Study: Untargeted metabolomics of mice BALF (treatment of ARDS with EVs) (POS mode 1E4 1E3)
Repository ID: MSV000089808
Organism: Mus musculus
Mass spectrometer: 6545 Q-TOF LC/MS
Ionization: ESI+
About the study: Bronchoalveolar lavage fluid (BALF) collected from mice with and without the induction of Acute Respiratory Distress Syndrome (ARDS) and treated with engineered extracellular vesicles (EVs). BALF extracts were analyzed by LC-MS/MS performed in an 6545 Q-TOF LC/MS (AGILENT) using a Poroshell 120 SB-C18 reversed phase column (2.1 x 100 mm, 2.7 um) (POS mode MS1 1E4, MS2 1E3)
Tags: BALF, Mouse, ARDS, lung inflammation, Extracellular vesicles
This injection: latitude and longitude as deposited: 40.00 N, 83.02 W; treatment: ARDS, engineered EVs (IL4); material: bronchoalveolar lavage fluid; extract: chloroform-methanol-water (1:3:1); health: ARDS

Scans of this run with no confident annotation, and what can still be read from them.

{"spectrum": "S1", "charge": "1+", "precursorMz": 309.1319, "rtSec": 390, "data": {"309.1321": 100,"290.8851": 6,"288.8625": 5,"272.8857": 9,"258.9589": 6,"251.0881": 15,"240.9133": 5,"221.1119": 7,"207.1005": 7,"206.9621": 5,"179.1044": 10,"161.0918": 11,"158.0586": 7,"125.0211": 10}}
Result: Not annotated.

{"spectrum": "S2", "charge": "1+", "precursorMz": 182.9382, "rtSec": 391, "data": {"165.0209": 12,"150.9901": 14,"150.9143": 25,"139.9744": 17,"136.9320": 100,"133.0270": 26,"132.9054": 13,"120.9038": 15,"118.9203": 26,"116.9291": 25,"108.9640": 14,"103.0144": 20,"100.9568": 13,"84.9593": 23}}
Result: Likely inorganic or metal-containing ion.

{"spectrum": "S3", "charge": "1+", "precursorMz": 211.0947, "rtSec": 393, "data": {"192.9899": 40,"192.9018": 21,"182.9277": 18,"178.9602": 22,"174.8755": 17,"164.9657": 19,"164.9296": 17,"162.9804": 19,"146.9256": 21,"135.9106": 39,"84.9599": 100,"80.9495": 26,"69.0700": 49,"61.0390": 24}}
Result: Unknown.

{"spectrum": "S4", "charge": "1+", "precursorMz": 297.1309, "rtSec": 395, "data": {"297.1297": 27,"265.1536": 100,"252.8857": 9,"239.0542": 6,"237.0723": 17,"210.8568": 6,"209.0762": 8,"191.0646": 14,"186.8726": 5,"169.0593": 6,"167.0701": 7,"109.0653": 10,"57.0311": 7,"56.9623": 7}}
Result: Unassigned.

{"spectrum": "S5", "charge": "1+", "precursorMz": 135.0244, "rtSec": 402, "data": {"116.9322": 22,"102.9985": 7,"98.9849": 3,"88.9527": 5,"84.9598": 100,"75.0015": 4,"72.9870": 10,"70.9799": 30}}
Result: Likely inorganic or metal-containing ion.

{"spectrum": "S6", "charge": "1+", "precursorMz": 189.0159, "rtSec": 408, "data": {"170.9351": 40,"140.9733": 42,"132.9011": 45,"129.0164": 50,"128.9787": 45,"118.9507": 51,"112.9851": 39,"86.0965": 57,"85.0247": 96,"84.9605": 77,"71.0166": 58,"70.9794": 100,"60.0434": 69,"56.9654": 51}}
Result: Likely inorganic or metal-containing ion.

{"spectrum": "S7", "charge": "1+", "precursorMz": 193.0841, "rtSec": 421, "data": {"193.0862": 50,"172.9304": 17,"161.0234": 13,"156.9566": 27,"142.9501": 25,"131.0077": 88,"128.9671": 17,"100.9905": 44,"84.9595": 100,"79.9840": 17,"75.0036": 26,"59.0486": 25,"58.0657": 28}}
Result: Unknown.

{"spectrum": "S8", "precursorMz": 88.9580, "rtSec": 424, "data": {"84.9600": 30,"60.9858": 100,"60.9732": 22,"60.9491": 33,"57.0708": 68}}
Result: Likely inorganic or metal-containing ion.

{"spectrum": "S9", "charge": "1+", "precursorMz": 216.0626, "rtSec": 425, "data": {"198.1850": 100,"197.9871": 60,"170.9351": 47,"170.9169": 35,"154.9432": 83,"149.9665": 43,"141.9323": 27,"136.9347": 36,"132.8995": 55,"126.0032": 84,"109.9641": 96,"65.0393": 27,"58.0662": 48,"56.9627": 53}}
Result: Best ion formula, uncertain: C10H11NNaO3+. This ion alone may not settle the call. Some main peaks are unassigned, so the spectrum may be mixed.

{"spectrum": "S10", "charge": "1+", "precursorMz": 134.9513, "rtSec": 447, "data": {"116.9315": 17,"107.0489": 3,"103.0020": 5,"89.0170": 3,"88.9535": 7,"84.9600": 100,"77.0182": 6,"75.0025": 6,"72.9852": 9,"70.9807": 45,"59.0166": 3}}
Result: Likely inorganic or metal-containing ion.

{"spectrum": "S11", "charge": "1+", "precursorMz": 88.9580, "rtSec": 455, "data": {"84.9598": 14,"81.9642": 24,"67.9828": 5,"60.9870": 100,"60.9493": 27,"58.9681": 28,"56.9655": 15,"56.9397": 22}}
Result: Likely inorganic or metal-containing ion.

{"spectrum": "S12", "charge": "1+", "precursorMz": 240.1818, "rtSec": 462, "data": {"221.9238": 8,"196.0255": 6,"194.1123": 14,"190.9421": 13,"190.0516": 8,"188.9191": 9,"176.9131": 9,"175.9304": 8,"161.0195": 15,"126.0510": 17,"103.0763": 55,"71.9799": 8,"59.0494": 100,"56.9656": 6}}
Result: [M+NH4]+ of C10H22O5; best candidate, uncertain: Tetraglyme, COCCOCCOCCOCCOC.

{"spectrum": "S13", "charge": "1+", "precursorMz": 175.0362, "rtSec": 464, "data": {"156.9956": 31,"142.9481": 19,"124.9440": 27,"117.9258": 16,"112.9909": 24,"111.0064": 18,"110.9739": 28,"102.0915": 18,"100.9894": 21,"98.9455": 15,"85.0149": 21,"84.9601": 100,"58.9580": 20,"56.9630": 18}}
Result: Likely inorganic or metal-containing ion.

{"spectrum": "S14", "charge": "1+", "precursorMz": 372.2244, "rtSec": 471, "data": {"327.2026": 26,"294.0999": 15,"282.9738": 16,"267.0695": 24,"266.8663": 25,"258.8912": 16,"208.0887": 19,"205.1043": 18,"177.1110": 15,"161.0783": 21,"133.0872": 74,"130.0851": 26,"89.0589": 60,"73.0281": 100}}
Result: C15H34NO9+; most likely C15H30O9 as [M+NH4]+. No structure assigned.

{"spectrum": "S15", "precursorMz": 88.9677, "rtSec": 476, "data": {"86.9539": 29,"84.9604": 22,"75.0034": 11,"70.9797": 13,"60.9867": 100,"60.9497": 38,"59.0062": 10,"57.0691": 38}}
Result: Likely inorganic or metal-containing ion.
